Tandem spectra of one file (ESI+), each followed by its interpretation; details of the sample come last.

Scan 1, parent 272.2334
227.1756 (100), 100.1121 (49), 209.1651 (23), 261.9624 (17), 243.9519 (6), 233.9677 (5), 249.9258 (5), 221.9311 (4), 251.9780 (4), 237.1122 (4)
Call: Losses from the precursor: C2H7N to 227.1756. Fragments with one fitting formula: 100.1121 C6H14N+. Tentative formulas, best first: C14H30N3O2+ (42% of fragment height). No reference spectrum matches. Retention 32 s.

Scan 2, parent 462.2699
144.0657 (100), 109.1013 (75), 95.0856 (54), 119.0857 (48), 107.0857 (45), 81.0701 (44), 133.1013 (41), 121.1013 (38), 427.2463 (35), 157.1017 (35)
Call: Best ion formula, uncertain: C22H40NO9+. Confidence 0.57. Retention 615 s.
Annotated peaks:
  157.1017 = C12H13+
  144.0657 = C6H10NO3+
  133.1013 = C10H13+
  121.1013 = C9H13+
  119.0857 = C9H11+
  109.1013 = C8H13+
  107.0857 = C8H11+
  95.0856 = C7H11+
  81.0701 = C6H9+

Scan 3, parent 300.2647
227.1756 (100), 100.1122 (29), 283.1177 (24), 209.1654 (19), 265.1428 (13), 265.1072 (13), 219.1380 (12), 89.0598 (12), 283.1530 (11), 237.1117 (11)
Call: Fragments with one fitting formula: 100.1122 C6H14N+, 89.0598 C4H9O2+. Tentative formulas, best first: C16H34N3O2+ (37% of fragment height). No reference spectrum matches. Retention 31 s.

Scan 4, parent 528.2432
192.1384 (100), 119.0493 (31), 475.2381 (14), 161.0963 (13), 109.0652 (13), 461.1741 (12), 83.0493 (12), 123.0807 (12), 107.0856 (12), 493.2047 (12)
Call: Best ion formula, uncertain: C25H38NO11+. This scan alone may not settle the call. Confidence 0.74. Retention 478 s.
Annotated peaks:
  192.1384 = C12H18NO+
  161.0963 = C11H13O+
  123.0807 = C8H11O+
  119.0493 = C8H7O+
  109.0652 = C7H9O+
  107.0856 = C8H11+
  83.0493 = C5H7O+

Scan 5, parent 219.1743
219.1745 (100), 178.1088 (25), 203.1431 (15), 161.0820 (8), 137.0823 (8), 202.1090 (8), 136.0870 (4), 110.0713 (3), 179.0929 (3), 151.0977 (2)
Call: Best ion formula, uncertain: C15H23O+. Retention 710 s.

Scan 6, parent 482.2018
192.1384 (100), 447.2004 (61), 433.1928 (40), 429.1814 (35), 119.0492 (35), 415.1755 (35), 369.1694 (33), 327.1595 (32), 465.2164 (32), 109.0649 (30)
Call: Fragments with one fitting formula: 109.0649 C7H9O+. No formula scored well. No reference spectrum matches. Retention 475 s.

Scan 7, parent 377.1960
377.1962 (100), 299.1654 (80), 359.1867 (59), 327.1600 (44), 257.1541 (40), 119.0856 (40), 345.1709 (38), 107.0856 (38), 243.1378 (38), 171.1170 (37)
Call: Likely formula C21H28O6 ([M+H]+, ion C21H29O6+). This scan alone may not settle the call. Confidence 0.80. Retention 547 s.
Annotated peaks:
  377.1962 = precursor
  359.1867 = C21H27O5+ (H2O lost)
  345.1709 = C20H25O5+ (CH4O lost)
  327.1600 = C20H23O4+ (CH6O2 lost)
  299.1654 = C19H23O3+ (C2H6O3 lost)
  257.1541 = C17H21O2+ (C4H8O4 lost)
  243.1378 = C16H19O2+ (C5H10O4 lost)
  171.1170 = C13H15+
  119.0856 = C9H11+
  107.0856 = C8H11+

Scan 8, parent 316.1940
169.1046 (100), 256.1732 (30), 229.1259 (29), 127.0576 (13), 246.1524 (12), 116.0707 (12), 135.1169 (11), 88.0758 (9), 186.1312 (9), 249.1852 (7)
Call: Likely formula C16H29NO3S ([M+H]+, ion C16H30NO3S+). Confidence 0.88. Retention 623 s.
Annotated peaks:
  256.1732 = C14H26NOS+ (C2H4O2 lost)
  249.1852 = C16H25O2+ (H5NOS lost)
  246.1524 = C12H24NO2S+ (C4H6O lost)
  229.1259 = C12H21O2S+ (C4H9NO lost)
  186.1312 = C10H20NS+ (C6H10O3 lost)
  169.1046 = C10H17S+ (C6H13NO3 lost)
  135.1169 = C10H15+ (C6H15NO3S lost)
  127.0576 = C7H11S+ (C9H19NO3 lost)
  116.0707 = C5H10NO2+
  88.0758 = C4H10NO+

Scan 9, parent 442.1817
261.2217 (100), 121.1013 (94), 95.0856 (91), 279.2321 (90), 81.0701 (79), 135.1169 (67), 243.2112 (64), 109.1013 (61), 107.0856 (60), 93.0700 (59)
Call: Fragments with one fitting formula: 135.1169 C10H15+, 121.1013 C9H13+, 109.1013 C8H13+, 107.0856 C8H11+, 95.0856 C7H11+, 93.0700 C7H9+, 81.0701 C6H9+. No formula scored well. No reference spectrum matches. Retention 605 s.

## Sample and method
Source given for the study: environmental samples
MS platform: Q Exactive
Study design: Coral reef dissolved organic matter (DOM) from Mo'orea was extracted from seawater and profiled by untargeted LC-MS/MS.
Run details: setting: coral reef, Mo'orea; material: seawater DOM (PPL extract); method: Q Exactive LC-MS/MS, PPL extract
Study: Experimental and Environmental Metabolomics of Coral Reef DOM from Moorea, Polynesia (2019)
